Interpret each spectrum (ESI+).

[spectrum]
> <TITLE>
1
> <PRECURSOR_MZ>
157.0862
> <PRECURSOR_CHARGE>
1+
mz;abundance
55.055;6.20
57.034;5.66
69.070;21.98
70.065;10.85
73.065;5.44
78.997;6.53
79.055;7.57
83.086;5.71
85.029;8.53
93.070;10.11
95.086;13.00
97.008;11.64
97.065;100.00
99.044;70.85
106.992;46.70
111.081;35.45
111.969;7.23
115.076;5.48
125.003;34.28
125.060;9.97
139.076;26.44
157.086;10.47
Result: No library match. Formula: undetermined. Neutral losses: H2O to 139.076, CH2O2 to 111.081, C2H4O2 to 97.065, CH2O2 + H2O to 93.070. Low-mass fragments fit 111.081 C7H11O+, 99.044 C5H7O2+, 97.065 C6H9O+, 95.086 C7H11+, 69.070 C5H9+. Retention 2.2 min.

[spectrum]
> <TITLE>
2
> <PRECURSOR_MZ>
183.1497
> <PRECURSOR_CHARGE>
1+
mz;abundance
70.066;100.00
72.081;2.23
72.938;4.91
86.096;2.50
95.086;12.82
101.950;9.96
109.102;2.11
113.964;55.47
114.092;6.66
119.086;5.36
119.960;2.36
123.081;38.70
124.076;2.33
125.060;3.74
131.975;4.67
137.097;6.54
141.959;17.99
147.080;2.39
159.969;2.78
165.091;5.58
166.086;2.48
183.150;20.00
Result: Ion formula probably C10H19N2O+. Confidence 0.59. Retention 2.2 min.
Chance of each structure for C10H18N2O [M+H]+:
  piperidin-1-yl(pyrrolidin-2-yl)methanone, O=C(C1CCCN1)N1CCCCC1, p=6%
  N-cyclopentylpyrrolidine-2-carboxamide, O=C(NC1CCCC1)C1CCCN1, p=5%
  something else, p=89%

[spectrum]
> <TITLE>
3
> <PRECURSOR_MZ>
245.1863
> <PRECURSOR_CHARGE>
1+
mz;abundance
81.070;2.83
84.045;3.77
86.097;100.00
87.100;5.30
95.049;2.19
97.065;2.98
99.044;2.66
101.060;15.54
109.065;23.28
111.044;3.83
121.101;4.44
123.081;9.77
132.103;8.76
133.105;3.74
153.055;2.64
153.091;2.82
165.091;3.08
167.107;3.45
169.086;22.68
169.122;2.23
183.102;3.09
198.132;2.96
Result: Main product ions: 132.103 C6H14NO2+, 121.101 C9H13+, 109.065 C7H9O+, 101.060 C5H9O2+, 86.097 C5H12N+. [M+H]+ of C12H24N2O3; a weak lead is Leucylleucine, CC(C)CC(N)C(=O)NC(CC(C)C)C(=O)O or something close to it. Class: Carboxylic acids and derivatives. Confidence 0.66. Retention 2.3 min.

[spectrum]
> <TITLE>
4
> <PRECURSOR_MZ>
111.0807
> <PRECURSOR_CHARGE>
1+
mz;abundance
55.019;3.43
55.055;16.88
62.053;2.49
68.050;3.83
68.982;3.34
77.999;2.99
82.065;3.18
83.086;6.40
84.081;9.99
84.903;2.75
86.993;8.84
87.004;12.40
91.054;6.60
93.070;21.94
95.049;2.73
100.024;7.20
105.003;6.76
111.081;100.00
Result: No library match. Formula: undetermined. Neutral losses: H2O to 93.070, CO to 83.086, C4H8 to 55.019. Low-mass fragments fit 93.070 C7H9+, 83.086 C6H11+, 68.050 C4H6N+, 55.055 C4H7+, 55.019 C3H3O+. Retention 2.0 min.

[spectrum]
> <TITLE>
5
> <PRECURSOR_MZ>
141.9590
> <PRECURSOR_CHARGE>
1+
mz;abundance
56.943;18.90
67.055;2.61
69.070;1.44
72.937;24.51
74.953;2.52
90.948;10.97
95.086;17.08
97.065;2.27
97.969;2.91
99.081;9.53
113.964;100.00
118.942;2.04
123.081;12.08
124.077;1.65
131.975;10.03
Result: Reads as iron adduct ion (FeC3H4NO2+). Confidence 0.97. Retention 2.1 min.

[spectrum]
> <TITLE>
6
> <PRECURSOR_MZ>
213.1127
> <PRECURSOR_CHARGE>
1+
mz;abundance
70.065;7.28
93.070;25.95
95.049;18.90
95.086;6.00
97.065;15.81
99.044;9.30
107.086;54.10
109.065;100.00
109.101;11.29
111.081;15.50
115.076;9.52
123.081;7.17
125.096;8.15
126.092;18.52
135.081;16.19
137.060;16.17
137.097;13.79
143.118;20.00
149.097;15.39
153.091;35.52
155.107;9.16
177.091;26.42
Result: Likely formula C11H16O4 ([M+H]+, ion C11H17O4+). Confidence 0.85. Retention 2.5 min.

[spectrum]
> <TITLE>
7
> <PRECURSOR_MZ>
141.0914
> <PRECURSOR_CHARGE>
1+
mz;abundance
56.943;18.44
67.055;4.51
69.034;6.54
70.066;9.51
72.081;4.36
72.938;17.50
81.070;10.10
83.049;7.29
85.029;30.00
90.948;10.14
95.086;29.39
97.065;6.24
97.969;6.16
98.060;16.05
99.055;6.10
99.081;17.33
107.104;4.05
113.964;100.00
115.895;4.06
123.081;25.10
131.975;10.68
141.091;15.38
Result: Likely formula C8H12O2 ([M+H]+, ion C8H13O2+). Retention 2.5 min.

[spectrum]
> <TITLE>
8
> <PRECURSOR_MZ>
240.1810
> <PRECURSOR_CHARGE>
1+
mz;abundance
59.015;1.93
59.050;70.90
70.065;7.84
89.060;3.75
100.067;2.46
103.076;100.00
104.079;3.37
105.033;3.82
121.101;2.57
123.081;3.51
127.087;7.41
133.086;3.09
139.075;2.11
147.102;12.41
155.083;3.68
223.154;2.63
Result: [M+NH4]+ of C10H22O5, probably Tetraglyme, COCCOCCOCCOCCOC. Class: Organooxygen compounds. Confidence 0.82. Retention 2.4 min.
Chance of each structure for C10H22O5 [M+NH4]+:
  Tetraglyme, COCCOCCOCCOCCOC, p=82%
  something else, p=18%

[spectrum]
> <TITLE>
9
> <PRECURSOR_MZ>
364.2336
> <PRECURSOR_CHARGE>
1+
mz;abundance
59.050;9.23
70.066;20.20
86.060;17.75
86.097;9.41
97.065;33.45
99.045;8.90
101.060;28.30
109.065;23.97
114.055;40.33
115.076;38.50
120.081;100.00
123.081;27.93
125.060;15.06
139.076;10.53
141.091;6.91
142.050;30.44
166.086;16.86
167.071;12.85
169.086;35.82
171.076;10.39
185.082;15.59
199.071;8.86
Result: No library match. Formula candidates: C17H34NO7+, score 0.85; C18H38NO2S2+, score 0.09. Low-mass fragments fit 142.050 C6H8NO3+, 120.081 C8H10N+, 115.076 C6H11O2+, 114.055 C5H8NO2+, 97.065 C6H9O+. Often a marker: 120.081 (phenylalanine immonium); isomers are possible. Retention 2.3 min.

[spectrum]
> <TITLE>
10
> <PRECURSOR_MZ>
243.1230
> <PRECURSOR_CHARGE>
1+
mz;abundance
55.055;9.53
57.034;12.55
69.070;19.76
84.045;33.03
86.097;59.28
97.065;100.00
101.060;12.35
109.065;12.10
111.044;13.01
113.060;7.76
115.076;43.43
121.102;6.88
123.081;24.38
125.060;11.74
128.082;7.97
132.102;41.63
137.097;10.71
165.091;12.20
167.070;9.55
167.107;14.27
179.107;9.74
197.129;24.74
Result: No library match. Formula: undetermined. Neutral losses: C6H10O4 to 97.065. Low-mass fragments fit 132.102 C6H14NO2+, 115.076 C6H11O2+, 97.065 C6H9O+, 86.097 C5H12N+, 84.045 C4H6NO+. Often a marker: 86.097 (leucine or isoleucine immonium), 84.045 (glutamate or glutamine fragment); isomers are possible. Retention 2.4 min.

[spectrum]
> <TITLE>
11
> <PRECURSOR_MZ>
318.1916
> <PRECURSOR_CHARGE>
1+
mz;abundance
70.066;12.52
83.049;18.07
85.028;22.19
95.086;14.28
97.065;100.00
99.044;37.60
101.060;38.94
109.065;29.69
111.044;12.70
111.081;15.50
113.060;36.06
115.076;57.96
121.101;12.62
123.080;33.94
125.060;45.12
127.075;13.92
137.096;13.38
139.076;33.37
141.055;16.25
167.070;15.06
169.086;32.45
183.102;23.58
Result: Likely formula C15H24O6 ([M+NH4]+, ion C15H28NO6+). Confidence 0.80. Retention 2.6 min.

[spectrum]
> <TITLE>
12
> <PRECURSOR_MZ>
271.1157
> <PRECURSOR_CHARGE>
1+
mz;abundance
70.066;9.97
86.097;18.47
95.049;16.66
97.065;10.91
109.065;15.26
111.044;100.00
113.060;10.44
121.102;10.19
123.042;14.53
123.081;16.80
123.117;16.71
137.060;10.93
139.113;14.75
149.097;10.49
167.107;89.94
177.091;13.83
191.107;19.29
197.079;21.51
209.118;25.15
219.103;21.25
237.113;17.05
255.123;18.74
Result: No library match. Formula: undetermined. Low-mass fragments fit 139.113 C9H15O+, 109.065 C7H9O+, 97.065 C6H9O+, 95.049 C6H7O+, 86.097 C5H12N+. Often a marker: 86.097 (leucine or isoleucine immonium); isomers are possible. Retention 2.5 min.

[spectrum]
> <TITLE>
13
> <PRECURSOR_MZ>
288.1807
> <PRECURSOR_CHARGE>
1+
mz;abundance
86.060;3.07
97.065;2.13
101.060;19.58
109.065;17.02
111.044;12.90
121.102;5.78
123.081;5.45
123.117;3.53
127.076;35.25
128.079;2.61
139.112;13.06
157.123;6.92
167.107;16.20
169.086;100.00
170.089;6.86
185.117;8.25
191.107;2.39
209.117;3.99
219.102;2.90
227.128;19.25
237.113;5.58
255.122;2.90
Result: Fragment formulas: 227.128 C12H19O4+, 169.086 C9H13O3+, 167.107 C10H15O2+, 127.076 C7H11O2+, 109.065 C7H9O+, 101.060 C5H9O2+. Likely formula C14H22O5 ([M+NH4]+, ion C14H26NO5+). Confidence 0.75. Retention 2.2 min.

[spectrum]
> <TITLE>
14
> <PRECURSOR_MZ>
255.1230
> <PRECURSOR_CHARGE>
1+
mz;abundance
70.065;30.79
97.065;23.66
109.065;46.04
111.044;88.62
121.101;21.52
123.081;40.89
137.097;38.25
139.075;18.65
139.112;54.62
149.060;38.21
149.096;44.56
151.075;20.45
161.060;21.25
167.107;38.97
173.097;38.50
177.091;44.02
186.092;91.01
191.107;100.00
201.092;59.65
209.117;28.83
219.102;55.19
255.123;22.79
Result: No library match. Formula: undetermined. Neutral losses: 2 H2O to 219.102, 3 H2O to 201.092, CH2O2 + H2O to 191.107, C6H10O4 to 109.065. Low-mass fragments fit 167.107 C10H15O2+, 139.112 C9H15O+, 137.097 C9H13O+, 111.044 C6H7O2+, 109.065 C7H9O+. Retention 2.5 min.

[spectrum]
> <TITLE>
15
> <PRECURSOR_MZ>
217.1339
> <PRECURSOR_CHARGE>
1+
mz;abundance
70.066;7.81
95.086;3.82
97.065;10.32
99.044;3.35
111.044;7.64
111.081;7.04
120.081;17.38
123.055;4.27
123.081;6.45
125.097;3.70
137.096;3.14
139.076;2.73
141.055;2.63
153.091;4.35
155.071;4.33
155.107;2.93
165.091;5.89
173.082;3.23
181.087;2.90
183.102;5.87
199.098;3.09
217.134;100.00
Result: Ion formula probably C13H17N2O+. Confidence 0.83. Retention 2.4 min.

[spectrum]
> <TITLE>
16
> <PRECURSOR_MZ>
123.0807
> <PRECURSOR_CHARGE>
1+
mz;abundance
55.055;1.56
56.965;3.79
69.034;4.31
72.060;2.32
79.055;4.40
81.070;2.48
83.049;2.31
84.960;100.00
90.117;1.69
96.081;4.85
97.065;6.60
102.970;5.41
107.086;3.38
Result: Ion formula probably C8H11O+. Possibly formed in the source. Some main peaks are unassigned, so the spectrum may be mixed. Retention 2.6 min.

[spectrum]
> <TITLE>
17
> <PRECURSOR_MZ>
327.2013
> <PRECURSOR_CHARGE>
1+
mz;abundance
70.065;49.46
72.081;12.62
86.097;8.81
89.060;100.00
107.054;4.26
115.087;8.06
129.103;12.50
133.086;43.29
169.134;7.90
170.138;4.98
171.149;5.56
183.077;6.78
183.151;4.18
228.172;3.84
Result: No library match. Formula: undetermined. Low-mass fragments fit 133.086 C6H13O3+, 129.103 C6H13N2O+, 89.060 C4H9O2+, 72.081 C4H10N+, 70.065 C4H8N+. Often a marker: 133.086 (polyethylene glycol unit), 89.060 (polyethylene glycol unit), 70.065 (proline immonium); isomers are possible. Retention 2.2 min.

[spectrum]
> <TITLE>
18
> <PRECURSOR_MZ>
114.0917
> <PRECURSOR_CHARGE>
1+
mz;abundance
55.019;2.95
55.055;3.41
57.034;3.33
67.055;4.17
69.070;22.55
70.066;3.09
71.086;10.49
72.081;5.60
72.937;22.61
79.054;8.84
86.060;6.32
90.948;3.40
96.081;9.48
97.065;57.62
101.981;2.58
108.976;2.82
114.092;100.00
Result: Assigned ions: 97.065 C6H9O+, 96.081 C6H10N+, 86.060 C4H8NO+, 79.054 C6H7+, 71.086 C5H11+, 69.070 C5H9+. Likely formula C6H11NO ([M+H]+, ion C6H12NO+). Confidence 0.89. Retention 2.1 min.

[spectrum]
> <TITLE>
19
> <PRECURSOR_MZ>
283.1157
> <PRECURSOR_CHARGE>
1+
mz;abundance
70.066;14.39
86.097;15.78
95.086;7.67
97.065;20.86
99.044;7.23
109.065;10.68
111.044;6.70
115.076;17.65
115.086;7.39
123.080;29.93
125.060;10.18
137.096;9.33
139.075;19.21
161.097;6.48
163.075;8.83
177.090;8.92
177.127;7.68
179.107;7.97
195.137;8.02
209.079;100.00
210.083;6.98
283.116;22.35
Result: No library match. Formula: undetermined. Low-mass fragments fit 115.076 C6H11O2+, 109.065 C7H9O+, 97.065 C6H9O+, 86.097 C5H12N+, 70.066 C4H8N+. Often a marker: 86.097 (leucine or isoleucine immonium); isomers are possible. Retention 2.6 min.

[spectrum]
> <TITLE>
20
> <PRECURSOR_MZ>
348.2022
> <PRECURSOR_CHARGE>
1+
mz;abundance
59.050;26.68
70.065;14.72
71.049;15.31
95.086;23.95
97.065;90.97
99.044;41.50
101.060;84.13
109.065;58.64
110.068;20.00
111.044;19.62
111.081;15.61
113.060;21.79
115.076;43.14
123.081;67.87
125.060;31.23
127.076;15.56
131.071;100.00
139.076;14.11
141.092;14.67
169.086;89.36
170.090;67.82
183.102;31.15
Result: Likely formula C16H26O7 ([M+NH4]+, ion C16H30NO7+). Confidence 0.86. Retention 2.6 min.

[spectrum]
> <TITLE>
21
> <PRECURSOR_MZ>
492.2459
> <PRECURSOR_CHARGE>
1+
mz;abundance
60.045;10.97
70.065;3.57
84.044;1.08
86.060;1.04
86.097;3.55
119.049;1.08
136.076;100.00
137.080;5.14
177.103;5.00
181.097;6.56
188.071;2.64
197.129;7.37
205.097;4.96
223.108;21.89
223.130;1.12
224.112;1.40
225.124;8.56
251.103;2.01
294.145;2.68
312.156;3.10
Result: Likely formula C23H33N5O7 ([M+H]+, ion C23H34N5O7+). Class: Polypeptides. Confidence 0.88. Retention 2.5 min.
Chance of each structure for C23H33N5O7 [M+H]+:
  CC(C)CC(NC(=O)C1CCC(=O)N1)C(=O)NC(CO)C(=O)NC(Cc1ccc(O)cc1)C(N)=O (in silico), p=14%
  something else, p=86%

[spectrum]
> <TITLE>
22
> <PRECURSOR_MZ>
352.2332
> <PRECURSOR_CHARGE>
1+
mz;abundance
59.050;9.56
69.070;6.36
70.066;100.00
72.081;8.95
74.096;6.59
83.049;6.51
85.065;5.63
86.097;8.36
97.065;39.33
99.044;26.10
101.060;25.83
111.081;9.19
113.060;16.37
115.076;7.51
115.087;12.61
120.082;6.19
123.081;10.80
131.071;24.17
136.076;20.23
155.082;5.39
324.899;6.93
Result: Fragments: 99.044 C5H7O2+, 97.065 C6H9O+. Ion formula probably C16H34NO7+. Confidence 0.82. Retention 2.1 min.

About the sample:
Organism or sample type: Homo sapiens
MS platform: Q Exactive
Preparation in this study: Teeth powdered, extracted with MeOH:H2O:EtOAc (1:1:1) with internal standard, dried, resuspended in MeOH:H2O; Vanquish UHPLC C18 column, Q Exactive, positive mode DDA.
Material: tooth crown (enamel and dentin)
Method: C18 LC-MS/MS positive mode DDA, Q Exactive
Treatment: peroxymonosulfate bleaching
Dataset: phase 3 300 human teeth samples
